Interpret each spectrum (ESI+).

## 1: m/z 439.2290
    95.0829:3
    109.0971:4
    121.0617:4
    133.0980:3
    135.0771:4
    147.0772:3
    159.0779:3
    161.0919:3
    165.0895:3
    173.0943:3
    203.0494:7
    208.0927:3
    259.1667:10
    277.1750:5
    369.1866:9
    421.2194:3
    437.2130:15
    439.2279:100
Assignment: Tentative composition C21H36NaO8+. RT 223 s.
Fragment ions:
- 439.2279 = precursor
- 421.2194 = C21H34NaO7+ (loss of H2O)
- 369.1866 = C17H30NaO7+ (loss of C4H6O)
- 259.1667 = C15H24NaO2+
- 173.0943 = C10H14NaO+
- 159.0779 = C9H12NaO+
- 147.0772 = C8H12NaO+
- 135.0771 = C7H12NaO+
- 121.0617 = C6H10NaO+

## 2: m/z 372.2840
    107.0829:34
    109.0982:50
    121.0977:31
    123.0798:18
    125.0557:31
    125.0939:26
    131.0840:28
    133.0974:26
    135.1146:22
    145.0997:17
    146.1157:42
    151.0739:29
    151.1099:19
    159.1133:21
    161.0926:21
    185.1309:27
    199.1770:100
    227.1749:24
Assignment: Not annotated. RT 230 s.

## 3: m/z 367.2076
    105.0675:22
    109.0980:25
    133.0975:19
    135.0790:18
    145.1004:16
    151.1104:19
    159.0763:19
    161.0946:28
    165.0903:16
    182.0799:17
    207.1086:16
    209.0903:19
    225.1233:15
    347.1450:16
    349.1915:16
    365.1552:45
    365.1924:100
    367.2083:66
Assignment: Low-mass fragments fit 159.0763 C6H11N2O3+. RT 220 s.

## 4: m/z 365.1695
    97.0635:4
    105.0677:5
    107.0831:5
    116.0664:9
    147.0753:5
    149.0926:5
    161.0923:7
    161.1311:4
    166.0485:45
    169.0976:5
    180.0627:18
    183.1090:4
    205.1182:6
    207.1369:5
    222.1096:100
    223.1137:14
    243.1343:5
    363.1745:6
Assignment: Ion C18H25N2O6+, likely [M+H]+ of C18H24N2O6; structure open. RT 224 s.
Fragment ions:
- 243.1343 = C11H19N2O4+
- 207.1369 = C13H19O2+
- 205.1182 = C8H17N2O4+
- 169.0976 = C8H13N2O2+
- 161.0923 = C6H13N2O3+
- 149.0926 = C5H13N2O3+
- 147.0753 = C5H11N2O3+

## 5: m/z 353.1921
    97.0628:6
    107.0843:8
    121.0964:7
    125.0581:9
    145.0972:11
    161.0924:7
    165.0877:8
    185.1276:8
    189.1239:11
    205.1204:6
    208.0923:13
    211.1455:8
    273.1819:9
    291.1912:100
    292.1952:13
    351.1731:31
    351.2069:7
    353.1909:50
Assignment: Tentative composition C17H30NaO6+. A better scan would help confirm this. RT 206 s.

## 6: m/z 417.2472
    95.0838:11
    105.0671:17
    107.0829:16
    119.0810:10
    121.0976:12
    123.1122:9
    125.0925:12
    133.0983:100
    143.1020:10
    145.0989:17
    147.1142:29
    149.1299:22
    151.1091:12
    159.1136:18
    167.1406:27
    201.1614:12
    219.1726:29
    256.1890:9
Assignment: The ion is C21H37O8+. A better scan would help confirm this. Much of the strong signal is not assigned to this ion. RT 222 s.

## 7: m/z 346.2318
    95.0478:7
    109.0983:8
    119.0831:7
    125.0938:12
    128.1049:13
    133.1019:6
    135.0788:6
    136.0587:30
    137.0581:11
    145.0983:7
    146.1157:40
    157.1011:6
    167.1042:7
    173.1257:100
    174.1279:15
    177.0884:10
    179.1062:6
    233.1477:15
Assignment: Low-mass fragments fit 157.1011 C12H13+. RT 201 s.

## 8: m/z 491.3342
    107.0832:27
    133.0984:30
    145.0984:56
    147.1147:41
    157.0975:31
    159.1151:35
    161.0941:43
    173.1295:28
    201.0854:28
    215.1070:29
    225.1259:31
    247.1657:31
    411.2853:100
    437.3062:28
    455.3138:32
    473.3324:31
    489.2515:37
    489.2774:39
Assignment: Tentative composition C29H47O6+. A better scan would help confirm this. Much of the strong signal is not assigned to this ion. RT 231 s.

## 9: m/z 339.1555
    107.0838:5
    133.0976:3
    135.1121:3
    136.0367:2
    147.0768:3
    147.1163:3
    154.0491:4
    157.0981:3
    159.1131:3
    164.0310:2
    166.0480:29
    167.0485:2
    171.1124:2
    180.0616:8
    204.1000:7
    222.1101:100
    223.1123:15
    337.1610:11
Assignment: Ion C16H23N2O6+, likely [M+H]+ of C16H22N2O6; structure open. RT 212 s.
Possible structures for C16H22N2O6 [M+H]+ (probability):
- CC(C)CC(Nc1cc(C(=O)O)ccc1O)C(=O)NC(C)C(=O)O (in silico): 0.15
- none of these: 0.85

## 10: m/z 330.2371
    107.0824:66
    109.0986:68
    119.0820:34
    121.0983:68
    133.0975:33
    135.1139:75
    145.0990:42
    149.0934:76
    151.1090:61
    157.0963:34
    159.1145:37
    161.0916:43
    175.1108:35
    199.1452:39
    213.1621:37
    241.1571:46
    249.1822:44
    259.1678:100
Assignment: Tentative composition C16H32N3O4+. A better scan would help confirm this. RT 206 s.

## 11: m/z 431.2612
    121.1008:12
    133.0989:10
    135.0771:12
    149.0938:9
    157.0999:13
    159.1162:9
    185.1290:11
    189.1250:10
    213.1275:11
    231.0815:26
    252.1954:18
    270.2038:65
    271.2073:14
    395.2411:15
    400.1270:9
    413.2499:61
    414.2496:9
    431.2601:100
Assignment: Ion C20H40NaO8+, likely [M+Na]+ of C20H40O8; structure open. A better scan would help confirm this. RT 232 s.
Fragment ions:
- 431.2601 = precursor
- 413.2499 = C20H38NaO7+ (loss of H2O)
- 213.1275 = C15H17O+
- 159.1162 = C12H15+
- 149.0938 = C8H14NaO+
- 135.0771 = C7H12NaO+

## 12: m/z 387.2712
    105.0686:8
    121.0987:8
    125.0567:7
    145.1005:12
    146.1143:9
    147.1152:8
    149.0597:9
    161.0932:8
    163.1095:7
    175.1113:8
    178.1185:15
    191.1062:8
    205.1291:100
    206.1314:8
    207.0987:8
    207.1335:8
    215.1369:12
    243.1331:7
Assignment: The ion is C20H36N4NaO2+. A better scan would help confirm this. Much of the strong signal is not assigned to this ion. RT 210 s.

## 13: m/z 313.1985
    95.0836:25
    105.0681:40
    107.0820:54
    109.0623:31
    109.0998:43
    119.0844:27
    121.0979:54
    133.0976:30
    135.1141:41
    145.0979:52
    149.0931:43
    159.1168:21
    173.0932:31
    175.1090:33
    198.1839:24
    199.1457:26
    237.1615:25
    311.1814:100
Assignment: Low-mass fragments fit 159.1168 C12H15+. RT 205 s.

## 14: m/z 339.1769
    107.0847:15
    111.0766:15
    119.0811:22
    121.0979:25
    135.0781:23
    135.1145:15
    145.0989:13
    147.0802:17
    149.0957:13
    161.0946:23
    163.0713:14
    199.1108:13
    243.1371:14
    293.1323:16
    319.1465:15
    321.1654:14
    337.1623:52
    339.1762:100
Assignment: Tentative composition C16H28NaO6+. A better scan would help confirm this. RT 199 s.
Fragment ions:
- 339.1762 = precursor
- 321.1654 = C16H26NaO5+ (loss of H2O)
- 243.1371 = C16H19O2+ (loss of H9NaO4)
- 199.1108 = C14H15O+
- 149.0957 = C10H13O+
- 147.0802 = C10H11O+
- 135.0781 = C7H12NaO+
- 107.0847 = C8H11+

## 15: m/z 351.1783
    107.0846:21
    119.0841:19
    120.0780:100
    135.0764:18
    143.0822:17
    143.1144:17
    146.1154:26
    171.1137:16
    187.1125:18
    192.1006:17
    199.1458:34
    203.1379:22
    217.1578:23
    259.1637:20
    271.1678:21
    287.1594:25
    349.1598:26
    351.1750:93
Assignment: No annotation. RT 211 s.

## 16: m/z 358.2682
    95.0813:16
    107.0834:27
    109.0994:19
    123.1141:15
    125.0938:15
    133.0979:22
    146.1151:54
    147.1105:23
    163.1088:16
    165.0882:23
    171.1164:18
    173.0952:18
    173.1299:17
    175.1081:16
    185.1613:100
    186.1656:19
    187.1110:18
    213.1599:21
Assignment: Tentative composition C18H36N3O4+. A better scan would help confirm this. RT 218 s.

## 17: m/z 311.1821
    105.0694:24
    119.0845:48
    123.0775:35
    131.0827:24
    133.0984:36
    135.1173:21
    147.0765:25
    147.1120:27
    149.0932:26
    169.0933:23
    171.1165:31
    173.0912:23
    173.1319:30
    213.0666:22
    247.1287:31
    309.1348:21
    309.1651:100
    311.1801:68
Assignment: Low-mass fragments fit 173.1319 C13H17+, 171.1165 C13H15+, 147.1120 C6H15N2O2+, 147.0765 C5H11N2O3+, 135.1173 C10H15+, 105.0694 C8H9+. RT 211 s.

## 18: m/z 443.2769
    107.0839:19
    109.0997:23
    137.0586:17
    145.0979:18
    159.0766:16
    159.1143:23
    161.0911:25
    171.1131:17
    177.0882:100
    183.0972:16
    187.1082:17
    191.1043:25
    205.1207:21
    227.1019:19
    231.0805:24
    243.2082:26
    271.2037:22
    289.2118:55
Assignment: Tentative composition C27H39O5+. A better scan would help confirm this. Much of the strong signal is not assigned to this ion. RT 229 s.

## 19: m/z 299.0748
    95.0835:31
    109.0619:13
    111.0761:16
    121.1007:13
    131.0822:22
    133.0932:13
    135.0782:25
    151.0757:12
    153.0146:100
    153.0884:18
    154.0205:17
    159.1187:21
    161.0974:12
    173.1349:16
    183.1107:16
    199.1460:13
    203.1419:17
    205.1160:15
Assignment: Low-mass fragments fit 151.0757 C9H11O2+. RT 223 s.

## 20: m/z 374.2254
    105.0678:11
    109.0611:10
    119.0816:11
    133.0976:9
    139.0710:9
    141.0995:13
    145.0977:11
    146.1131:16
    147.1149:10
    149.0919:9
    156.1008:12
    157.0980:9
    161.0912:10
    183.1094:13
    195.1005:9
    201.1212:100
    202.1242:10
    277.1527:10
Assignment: Low-mass fragments fit 161.0912 C6H13N2O3+, 149.0919 C5H13N2O3+, 119.0816 C4H11N2O2+. RT 203 s.

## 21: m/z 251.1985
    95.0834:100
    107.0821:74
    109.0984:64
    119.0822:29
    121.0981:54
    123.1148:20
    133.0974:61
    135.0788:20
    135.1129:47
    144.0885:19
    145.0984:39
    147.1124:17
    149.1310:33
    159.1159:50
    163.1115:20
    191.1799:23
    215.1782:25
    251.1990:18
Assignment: Mass differences fit 2 H2O to 215.1782. Low-mass fragments fit 135.1129 C5H15N2O2+. RT 229 s.

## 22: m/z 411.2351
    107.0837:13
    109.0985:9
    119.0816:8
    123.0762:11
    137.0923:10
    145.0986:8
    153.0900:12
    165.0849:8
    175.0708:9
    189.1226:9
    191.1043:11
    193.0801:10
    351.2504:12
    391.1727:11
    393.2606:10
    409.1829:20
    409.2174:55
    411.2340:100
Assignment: Low-mass fragments fit 119.0816 C4H11N2O2+. RT 216 s.

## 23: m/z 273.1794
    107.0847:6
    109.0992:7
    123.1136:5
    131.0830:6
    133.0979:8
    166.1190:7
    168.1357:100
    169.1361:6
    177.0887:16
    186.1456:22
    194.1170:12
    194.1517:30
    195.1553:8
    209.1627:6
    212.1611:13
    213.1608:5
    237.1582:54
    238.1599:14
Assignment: Mass differences fit 2 H2O to 237.1582. Low-mass fragments fit 107.0847 C8H11+. RT 212 s.

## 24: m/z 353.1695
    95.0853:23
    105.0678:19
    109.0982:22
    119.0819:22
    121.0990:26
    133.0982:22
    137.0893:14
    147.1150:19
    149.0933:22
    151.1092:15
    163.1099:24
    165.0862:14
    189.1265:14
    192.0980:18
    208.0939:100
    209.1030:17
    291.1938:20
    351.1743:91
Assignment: Low-mass fragments fit 95.0853 C7H11+. RT 218 s.

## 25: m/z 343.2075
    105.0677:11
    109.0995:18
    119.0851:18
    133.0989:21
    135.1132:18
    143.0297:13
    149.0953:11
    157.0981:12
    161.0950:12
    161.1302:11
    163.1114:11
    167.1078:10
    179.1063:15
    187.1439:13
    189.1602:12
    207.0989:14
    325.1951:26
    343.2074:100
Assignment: Tentative composition C16H32NaO6+. A better scan would help confirm this. RT 221 s.
Fragment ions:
- 343.2074 = precursor
- 179.1063 = C11H15O2+
- 163.1114 = C11H15O+
- 161.0950 = C11H13O+
- 149.0953 = C10H13O+
- 119.0851 = C9H11+

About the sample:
Organism or sample type: Atta texana
Instrument: maXis
Run details: material: fungus garden; setting: fungus garden layer A; method: C18 reversed phase LC, maXis Q-TOF, ESI positive; extract: dichloromethane-methanol (2:1)
Study: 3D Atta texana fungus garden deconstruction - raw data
